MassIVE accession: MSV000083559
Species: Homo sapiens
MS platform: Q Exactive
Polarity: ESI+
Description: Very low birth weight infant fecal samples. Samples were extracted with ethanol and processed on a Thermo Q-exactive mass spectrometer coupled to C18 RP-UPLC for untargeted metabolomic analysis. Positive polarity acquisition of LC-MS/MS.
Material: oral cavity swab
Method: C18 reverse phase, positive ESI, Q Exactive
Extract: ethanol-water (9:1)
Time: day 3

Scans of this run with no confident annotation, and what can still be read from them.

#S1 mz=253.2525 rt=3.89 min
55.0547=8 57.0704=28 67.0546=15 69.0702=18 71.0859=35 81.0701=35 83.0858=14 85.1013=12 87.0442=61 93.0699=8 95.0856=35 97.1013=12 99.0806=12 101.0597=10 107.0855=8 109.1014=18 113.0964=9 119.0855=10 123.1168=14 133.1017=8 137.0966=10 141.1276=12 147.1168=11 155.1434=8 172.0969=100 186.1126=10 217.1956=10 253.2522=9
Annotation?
Ion formula C17H33O+; adduct and structure open. A better scan would help confirm this. Confidence 0.95.
Fragment ions: 253.2522: precursor; 155.1434: C10H19O+; 141.1276: C9H17O+; 123.1168: C9H15+; 113.0964: C7H13O+; 109.1014: C8H13+; 107.0855: C8H11+; 99.0806: C6H11O+; 97.1013: C7H13+; 95.0856: C7H11+; 93.0699: C7H9+; 85.1013: C6H13+; 83.0858: C6H11+; 81.0701: C6H9+; 71.0859: C5H11+; 69.0702: C5H9+; 67.0546: C5H7+; 57.0704: C4H9+; 55.0547: C4H7+

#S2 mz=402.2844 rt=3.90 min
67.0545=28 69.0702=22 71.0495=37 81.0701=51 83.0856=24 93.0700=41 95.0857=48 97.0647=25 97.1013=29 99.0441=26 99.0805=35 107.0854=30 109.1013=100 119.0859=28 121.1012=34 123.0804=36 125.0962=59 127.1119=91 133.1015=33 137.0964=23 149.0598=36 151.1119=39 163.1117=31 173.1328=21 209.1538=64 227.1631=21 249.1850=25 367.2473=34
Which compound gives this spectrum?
Likely formula C21H36O6 ([M+NH4]+, ion C21H40NO6+). Confidence 0.82.
Possible structures for C21H36O6 [M+NH4]+ (probability): CCC1OC(=O)C(C)C(=O)C(C)C(O)C(C)CC(C)C(=O)C(C)C(O)C1C (0.14); CCCC1OC(=O)C(C)C(O)C(C)C(=O)C(C)CCC(=O)C(C)C(O)C1C (0.09); none of these (0.77)
Fragment ions: 367.2473: C21H35O5+; 209.1538: C13H21O2+; 173.1328: C13H17+; 163.1117: C11H15O+; 151.1119: C10H15O+; 149.0598: C9H9O2+; 137.0964: C9H13O+; 133.1015: C10H13+; 127.1119: C8H15O+; 125.0962: C8H13O+; 123.0804: C8H11O+; 121.1012: C9H13+; 119.0859: C9H11+; 109.1013: C8H13+; 107.0854: C8H11+; 99.0805: C6H11O+; 99.0441: C5H7O2+; 97.1013: C7H13+; 97.0647: C6H9O+; 95.0857: C7H11+; 93.0700: C7H9+; 83.0856: C6H11+; 81.0701: C6H9+; 71.0495: C4H7O+; 69.0702: C5H9+; 67.0545: C5H7+

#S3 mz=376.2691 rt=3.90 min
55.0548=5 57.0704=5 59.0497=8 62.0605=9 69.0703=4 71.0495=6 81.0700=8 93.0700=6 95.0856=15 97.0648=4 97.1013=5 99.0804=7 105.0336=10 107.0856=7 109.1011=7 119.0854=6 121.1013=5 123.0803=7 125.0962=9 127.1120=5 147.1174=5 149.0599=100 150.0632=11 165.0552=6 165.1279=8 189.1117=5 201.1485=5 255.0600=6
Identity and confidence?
Likely formula C19H34O6 ([M+NH4]+, ion C19H38NO6+). Confidence 0.80.
Fragment ions: 201.1485: C11H21O3+; 189.1117: C9H17O4+; 165.1279: C11H17O+; 165.0552: C9H9O3+; 149.0599: C9H9O2+; 147.1174: C11H15+; 127.1120: C8H15O+; 125.0962: C8H13O+; 123.0803: C8H11O+; 121.1013: C9H13+; 119.0854: C9H11+; 109.1011: C8H13+; 107.0856: C8H11+; 105.0336: C7H5O+; 99.0804: C6H11O+; 97.1013: C7H13+; 97.0648: C6H9O+; 95.0856: C7H11+; 93.0700: C7H9+; 81.0700: C6H9+; 71.0495: C4H7O+; 69.0703: C5H9+; 59.0497: C3H7O+; 57.0704: C4H9+; 55.0548: C4H7+

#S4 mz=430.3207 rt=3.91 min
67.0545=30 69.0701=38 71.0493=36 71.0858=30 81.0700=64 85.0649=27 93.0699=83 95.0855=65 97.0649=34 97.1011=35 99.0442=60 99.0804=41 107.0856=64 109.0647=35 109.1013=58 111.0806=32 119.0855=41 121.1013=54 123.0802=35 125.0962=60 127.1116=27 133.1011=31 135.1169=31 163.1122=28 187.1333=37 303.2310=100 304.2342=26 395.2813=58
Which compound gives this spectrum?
Low-mass fragments fit 163.1122 C11H15O+, 135.1169 C10H15+, 133.1011 C10H13+, 125.0962 C8H13O+, 121.1013 C9H13+, 119.0855 C9H11+, 111.0806 C7H11O+, 109.1013 C8H13+, 107.0856 C8H11+, 99.0804 C6H11O+, 99.0442 C5H7O2+, 97.1011 C7H13+, 97.0649 C6H9O+, 95.0855 C7H11+, 93.0699 C7H9+, 85.0649 C5H9O+, 81.0700 C6H9+, 71.0858 C5H11+, 71.0493 C4H7O+, 69.0701 C5H9+, 67.0545 C5H7+.

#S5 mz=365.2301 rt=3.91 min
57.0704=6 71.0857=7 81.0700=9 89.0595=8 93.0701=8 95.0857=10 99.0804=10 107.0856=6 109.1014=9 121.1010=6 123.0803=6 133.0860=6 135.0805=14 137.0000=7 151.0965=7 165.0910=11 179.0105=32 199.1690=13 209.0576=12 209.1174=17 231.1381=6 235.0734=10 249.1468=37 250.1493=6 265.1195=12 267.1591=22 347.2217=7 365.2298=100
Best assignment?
Low-mass fragments fit 135.0805 C9H11O+, 133.0860 C6H13O3+, 121.1010 C9H13+, 109.1014 C8H13+, 107.0856 C8H11+, 99.0804 C6H11O+, 95.0857 C7H11+, 93.0701 C7H9+, 89.0595 C4H9O2+, 81.0700 C6H9+, 71.0857 C5H11+, 57.0704 C4H9+. Ranked ion formulas (unconfirmed): C19H34NaO5+ (score 0.25, explains 82%).

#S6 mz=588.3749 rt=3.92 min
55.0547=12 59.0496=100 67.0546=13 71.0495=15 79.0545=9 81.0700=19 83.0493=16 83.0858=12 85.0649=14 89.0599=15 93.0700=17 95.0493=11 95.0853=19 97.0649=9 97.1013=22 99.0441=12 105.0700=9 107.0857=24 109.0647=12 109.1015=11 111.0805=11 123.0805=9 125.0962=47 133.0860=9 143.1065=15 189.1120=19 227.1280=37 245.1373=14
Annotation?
Likely formula C30H50O10 ([M+NH4]+, ion C30H54NO10+). A better scan would help confirm this. Confidence 0.79.
Fragment ions: 227.1280: C12H19O4+; 189.1120: C9H17O4+; 143.1065: C8H15O2+; 133.0860: C6H13O3+; 125.0962: C8H13O+; 123.0805: C8H11O+; 111.0805: C7H11O+; 109.1015: C8H13+; 109.0647: C7H9O+; 107.0857: C8H11+; 105.0700: C8H9+; 99.0441: C5H7O2+; 97.1013: C7H13+; 97.0649: C6H9O+; 95.0853: C7H11+; 95.0493: C6H7O+; 93.0700: C7H9+; 89.0599: C4H9O2+; 85.0649: C5H9O+; 83.0858: C6H11+; 83.0493: C5H7O+; 81.0700: C6H9+; 79.0545: C6H7+; 71.0495: C4H7O+; 67.0546: C5H7+; 59.0496: C3H7O+; 55.0547: C4H7+

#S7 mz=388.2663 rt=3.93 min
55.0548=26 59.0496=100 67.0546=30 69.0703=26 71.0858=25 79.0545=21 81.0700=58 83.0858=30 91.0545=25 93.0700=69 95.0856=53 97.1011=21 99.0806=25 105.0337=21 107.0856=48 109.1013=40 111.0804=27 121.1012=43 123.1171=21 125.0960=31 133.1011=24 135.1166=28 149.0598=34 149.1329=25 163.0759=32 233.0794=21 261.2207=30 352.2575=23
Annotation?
Low-mass fragments fit 149.1329 C11H17+, 135.1166 C10H15+, 133.1011 C10H13+, 125.0960 C8H13O+, 123.1171 C9H15+, 121.1012 C9H13+, 111.0804 C7H11O+, 109.1013 C8H13+, 107.0856 C8H11+, 99.0806 C6H11O+, 97.1011 C7H13+, 95.0856 C7H11+, 93.0700 C7H9+, 91.0545 C7H7+, 83.0858 C6H11+, 81.0700 C6H9+, 79.0545 C6H7+, 71.0858 C5H11+, 69.0703 C5H9+, 67.0546 C5H7+, 59.0496 C3H7O+, 55.0548 C4H7+.

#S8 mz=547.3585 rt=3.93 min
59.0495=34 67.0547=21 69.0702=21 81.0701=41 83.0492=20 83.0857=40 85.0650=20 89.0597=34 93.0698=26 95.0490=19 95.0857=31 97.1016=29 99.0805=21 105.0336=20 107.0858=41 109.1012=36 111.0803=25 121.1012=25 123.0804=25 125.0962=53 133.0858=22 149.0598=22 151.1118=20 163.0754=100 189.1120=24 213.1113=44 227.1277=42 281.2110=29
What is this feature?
Low-mass fragments fit 151.1118 C10H15O+, 125.0962 C8H13O+, 123.0804 C8H11O+, 121.1012 C9H13+, 109.1012 C8H13+, 107.0858 C8H11+, 99.0805 C6H11O+, 97.1016 C7H13+, 95.0857 C7H11+, 93.0698 C7H9+, 89.0597 C4H9O2+, 85.0650 C5H9O+, 83.0857 C6H11+, 83.0492 C5H7O+, 81.0701 C6H9+, 69.0702 C5H9+, 67.0547 C5H7+, 59.0495 C3H7O+. Ranked ion formulas (unconfirmed): C27H51N2O9+ (score 0.44, explains 94%).

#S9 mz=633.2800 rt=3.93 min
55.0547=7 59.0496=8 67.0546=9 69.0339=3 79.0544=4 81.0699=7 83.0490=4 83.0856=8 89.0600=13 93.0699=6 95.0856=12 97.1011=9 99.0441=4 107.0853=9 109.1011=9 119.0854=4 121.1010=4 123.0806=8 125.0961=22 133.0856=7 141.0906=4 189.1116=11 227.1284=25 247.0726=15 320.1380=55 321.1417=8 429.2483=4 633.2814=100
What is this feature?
Low-mass fragments fit 125.0961 C8H13O+, 123.0806 C8H11O+, 121.1010 C9H13+, 119.0854 C9H11+, 109.1011 C8H13+, 107.0853 C8H11+, 99.0441 C5H7O2+, 97.1011 C7H13+, 95.0856 C7H11+, 93.0699 C7H9+, 89.0600 C4H9O2+, 83.0856 C6H11+, 83.0490 C5H7O+, 81.0699 C6H9+, 79.0544 C6H7+, 69.0339 C4H5O+, 67.0546 C5H7+, 59.0496 C3H7O+, 55.0547 C4H7+. Ranked ion formulas (unconfirmed): C35H41N2O9+ (score 0.13, explains 100%).

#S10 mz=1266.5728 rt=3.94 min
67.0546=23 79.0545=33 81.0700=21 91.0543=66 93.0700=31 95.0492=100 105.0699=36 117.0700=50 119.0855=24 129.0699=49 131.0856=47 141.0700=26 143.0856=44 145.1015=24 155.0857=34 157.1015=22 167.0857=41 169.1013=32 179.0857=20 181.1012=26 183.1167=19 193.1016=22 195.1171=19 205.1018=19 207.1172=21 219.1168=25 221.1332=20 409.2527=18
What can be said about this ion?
Low-mass fragments fit 169.1013 C13H13+, 157.1015 C12H13+, 155.0857 C12H11+, 145.1015 C11H13+, 143.0856 C11H11+, 141.0700 C11H9+, 131.0856 C10H11+, 129.0699 C10H9+, 119.0855 C9H11+, 117.0700 C9H9+, 105.0699 C8H9+, 95.0492 C6H7O+, 93.0700 C7H9+, 91.0543 C7H7+, 81.0700 C6H9+, 79.0545 C6H7+, 67.0546 C5H7+.

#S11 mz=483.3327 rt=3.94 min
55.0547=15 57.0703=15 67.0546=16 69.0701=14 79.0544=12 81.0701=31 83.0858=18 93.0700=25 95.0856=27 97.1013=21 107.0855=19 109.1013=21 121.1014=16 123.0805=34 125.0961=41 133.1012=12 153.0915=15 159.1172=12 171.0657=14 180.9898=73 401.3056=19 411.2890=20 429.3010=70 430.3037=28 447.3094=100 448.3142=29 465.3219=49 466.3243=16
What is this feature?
Tentative composition C27H47O7+. A better scan would help confirm this. Confidence 0.87.
Fragment ions: 465.3219: C27H45O6+; 447.3094: C27H43O5+; 429.3010: C27H41O4+; 411.2890: C27H39O3+; 401.3056: C26H41O3+; 171.0657: C8H11O4+; 159.1172: C12H15+; 153.0915: C9H13O2+; 133.1012: C10H13+; 125.0961: C8H13O+; 123.0805: C8H11O+; 121.1014: C9H13+; 109.1013: C8H13+; 107.0855: C8H11+; 97.1013: C7H13+; 95.0856: C7H11+; 93.0700: C7H9+; 83.0858: C6H11+; 81.0701: C6H9+; 79.0544: C6H7+; 69.0701: C5H9+; 67.0546: C5H7+; 57.0703: C4H9+; 55.0547: C4H7+

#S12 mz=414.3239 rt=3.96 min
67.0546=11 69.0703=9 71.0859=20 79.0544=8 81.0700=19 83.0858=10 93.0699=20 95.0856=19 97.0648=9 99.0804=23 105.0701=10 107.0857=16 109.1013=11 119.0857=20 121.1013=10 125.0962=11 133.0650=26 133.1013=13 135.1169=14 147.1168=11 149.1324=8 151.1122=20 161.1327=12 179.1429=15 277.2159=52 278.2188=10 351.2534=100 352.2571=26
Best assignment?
Low-mass fragments fit 161.1327 C12H17+, 151.1122 C10H15O+, 149.1324 C11H17+, 147.1168 C11H15+, 135.1169 C10H15+, 133.1013 C10H13+, 125.0962 C8H13O+, 121.1013 C9H13+, 119.0857 C9H11+, 109.1013 C8H13+, 107.0857 C8H11+, 105.0701 C8H9+, 99.0804 C6H11O+, 97.0648 C6H9O+, 95.0856 C7H11+, 93.0699 C7H9+, 83.0858 C6H11+, 81.0700 C6H9+, 79.0544 C6H7+, 71.0859 C5H11+, 69.0703 C5H9+, 67.0546 C5H7+.

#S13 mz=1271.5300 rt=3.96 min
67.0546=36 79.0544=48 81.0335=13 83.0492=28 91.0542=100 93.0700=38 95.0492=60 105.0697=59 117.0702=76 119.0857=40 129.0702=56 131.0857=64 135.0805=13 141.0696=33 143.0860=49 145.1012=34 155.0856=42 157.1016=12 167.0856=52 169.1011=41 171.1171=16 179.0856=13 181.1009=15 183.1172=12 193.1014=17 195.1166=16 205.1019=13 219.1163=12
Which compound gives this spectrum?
Low-mass fragments fit 171.1171 C13H15+, 169.1011 C13H13+, 157.1016 C12H13+, 155.0856 C12H11+, 145.1012 C11H13+, 143.0860 C11H11+, 141.0696 C11H9+, 135.0805 C9H11O+, 131.0857 C10H11+, 129.0702 C10H9+, 119.0857 C9H11+, 117.0702 C9H9+, 105.0697 C8H9+, 95.0492 C6H7O+, 93.0700 C7H9+, 91.0542 C7H7+, 83.0492 C5H7O+, 81.0335 C5H5O+, 79.0544 C6H7+, 67.0546 C5H7+.

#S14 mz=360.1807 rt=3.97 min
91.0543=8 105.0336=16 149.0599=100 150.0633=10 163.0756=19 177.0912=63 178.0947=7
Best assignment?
Likely formula C20H22O5 ([M+NH4]+, ion C20H26NO5+). Confidence 0.87.
Possible structures for C20H22O5 [M+NH4]+ (probability): Di(propylene glycol) dibenzoate, CC(COCC(C)OC(=O)c1ccccc1)OC(=O)c1ccccc1 (0.05); O=C(CCc1ccccc1)OCCOCCOC(=O)c1ccccc1 (in silico) (0.05); none of these (0.90)
Fragment ions: 177.0912: C11H13O2+; 163.0756: C10H11O2+; 149.0599: C9H9O2+; 105.0336: C7H5O+; 91.0543: C7H7+

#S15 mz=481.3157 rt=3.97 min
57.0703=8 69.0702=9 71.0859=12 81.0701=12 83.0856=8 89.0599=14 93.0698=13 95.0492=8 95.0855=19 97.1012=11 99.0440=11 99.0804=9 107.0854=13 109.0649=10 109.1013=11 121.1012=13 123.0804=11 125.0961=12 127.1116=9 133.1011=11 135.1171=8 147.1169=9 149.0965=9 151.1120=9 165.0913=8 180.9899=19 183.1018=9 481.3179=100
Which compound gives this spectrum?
Ion formula C27H45O7+; adduct and structure open. A better scan would help confirm this. Confidence 0.94.
Fragment ions: 481.3179: precursor; 183.1018: C10H15O3+; 165.0913: C10H13O2+; 151.1120: C10H15O+; 149.0965: C10H13O+; 147.1169: C11H15+; 135.1171: C10H15+; 133.1011: C10H13+; 127.1116: C8H15O+; 125.0961: C8H13O+; 123.0804: C8H11O+; 121.1012: C9H13+; 109.1013: C8H13+; 109.0649: C7H9O+; 107.0854: C8H11+; 99.0804: C6H11O+; 99.0440: C5H7O2+; 97.1012: C7H13+; 95.0855: C7H11+; 95.0492: C6H7O+; 93.0698: C7H9+; 83.0856: C6H11+; 81.0701: C6H9+; 71.0859: C5H11+; 69.0702: C5H9+; 57.0703: C4H9+
